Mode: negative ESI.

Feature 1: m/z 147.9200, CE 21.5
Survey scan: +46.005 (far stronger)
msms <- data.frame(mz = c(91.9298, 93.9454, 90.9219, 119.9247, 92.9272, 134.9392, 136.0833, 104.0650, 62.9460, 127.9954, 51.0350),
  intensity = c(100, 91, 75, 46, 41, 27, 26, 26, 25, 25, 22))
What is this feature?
Reads as inorganic or metal-containing ion. Elutes at 39.2 min.

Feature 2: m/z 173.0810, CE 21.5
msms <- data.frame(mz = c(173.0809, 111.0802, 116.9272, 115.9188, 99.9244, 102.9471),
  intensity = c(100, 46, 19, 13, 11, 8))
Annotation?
Reads as inorganic or metal-containing ion. A better scan would help confirm this. Elutes at 39.2 min.

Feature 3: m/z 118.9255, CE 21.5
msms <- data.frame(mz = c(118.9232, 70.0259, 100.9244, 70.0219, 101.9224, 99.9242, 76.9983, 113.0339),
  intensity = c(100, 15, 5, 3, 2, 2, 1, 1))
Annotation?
Reads as inorganic or metal-containing ion. A better scan would help confirm this. The spectrum may be mixed. Elutes at 39.2 min.

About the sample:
Organism or sample type: Solanum lycopersicum
Instrument: Thermo Q Exactive Plus Orbitrap
Treatment: hypoxia (48 h waterlogging)
Strain: Moneymaker
Material: roots
Method: C30 reversed phase, negative mode
Extract: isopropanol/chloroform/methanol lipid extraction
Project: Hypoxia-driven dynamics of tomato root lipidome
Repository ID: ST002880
